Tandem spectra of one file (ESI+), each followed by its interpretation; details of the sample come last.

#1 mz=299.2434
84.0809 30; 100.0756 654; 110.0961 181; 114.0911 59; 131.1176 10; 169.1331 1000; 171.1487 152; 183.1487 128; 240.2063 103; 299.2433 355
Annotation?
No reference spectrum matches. Tentative formulas, best first: C15H31N4O2+ 0.80. If right, neutral C15H30N4O2, [M+H]+. If C15H31N4O2+: peaks explained: 240.2063 C13H26N3O+, 183.1487 C10H19N2O+, 171.1487 C9H19N2O+, 169.1331 C9H17N2O+, 114.0911 C6H12NO+, 110.0961 C7H12N+, 100.0756 C5H10NO+. Eluted at 0.8 min.

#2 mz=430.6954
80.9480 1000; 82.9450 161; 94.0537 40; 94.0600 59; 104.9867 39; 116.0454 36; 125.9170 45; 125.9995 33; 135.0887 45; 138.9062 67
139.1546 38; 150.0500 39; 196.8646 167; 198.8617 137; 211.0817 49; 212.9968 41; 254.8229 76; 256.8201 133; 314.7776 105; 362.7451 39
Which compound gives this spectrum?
Likely inorganic or metal-containing ion. Eluted at 0.8 min.

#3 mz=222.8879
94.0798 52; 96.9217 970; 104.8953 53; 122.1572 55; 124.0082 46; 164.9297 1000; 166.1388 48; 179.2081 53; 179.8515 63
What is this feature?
Likely inorganic or metal-containing ion. Eluted at 0.7 min.

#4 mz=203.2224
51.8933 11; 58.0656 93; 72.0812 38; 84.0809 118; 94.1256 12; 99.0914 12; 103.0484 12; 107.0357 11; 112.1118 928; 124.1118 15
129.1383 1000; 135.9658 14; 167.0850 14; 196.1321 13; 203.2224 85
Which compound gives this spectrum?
C10H27N4+; most likely C10H26N4 as [M+H]+. No structure assigned. Likely class: Organonitrogen compounds. Eluted at 0.7 min.
Ranked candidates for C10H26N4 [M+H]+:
- Spermine, NCCCNCCCCNCCCN: 30%
- none of these: 70%
Fragment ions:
- 58.0656: C3H8N+
- 84.0809: C5H10N+
- 129.1383: C7H17N2+ (C3H10N2 lost)
- 203.2224: C10H27N4+ precursor

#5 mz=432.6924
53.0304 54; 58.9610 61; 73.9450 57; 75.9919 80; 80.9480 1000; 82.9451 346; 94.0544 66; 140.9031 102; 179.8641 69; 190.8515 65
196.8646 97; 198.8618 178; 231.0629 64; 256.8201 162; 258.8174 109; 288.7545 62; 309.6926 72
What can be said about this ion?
Likely inorganic or metal-containing ion. Eluted at 0.8 min.

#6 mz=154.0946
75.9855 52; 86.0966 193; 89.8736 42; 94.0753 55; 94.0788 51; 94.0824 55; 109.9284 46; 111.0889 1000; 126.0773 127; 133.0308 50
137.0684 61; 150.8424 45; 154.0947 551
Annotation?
Tentative composition C5H13N3NaO+. Eluted at 0.8 min.
Ranked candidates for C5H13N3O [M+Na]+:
- N-carbamoylputrescine, NCCCCNC(N)=O: 8%
- 3-(methylamino)propylurea, CNCCCNC(N)=O (in silico): 7%
- none of these: 85%
Fragment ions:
- 86.0966: C5H12N+ (HN2NaO lost)
- 111.0889: C4H12N2Na+ (HNCO lost)
- 137.0684: C5H10N2NaO+ (NH3 lost)
- 154.0947: C5H13N3NaO+ precursor

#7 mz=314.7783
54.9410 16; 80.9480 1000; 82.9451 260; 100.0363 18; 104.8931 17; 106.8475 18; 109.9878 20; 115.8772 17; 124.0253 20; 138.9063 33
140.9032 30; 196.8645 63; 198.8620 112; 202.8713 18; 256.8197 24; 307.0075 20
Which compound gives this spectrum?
Likely inorganic or metal-containing ion. Eluted at 0.8 min.

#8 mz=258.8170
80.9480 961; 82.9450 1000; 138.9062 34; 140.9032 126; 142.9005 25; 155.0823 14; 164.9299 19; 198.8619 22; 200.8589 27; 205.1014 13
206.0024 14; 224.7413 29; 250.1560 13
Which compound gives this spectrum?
Likely inorganic or metal-containing ion. Eluted at 0.7 min.

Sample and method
Run type: pooled QC
Method: positive ionization, MS/MS, C18 HPLC-HRMS
Project: Comparative metabolomics with Metaboseek reveals functions of peroxisomal alpha-oxidation in C. elegans
Tags: metabolomics, C. elegans, alpha-oxidation, beta-oxidation, peroxisome, comparative
Repository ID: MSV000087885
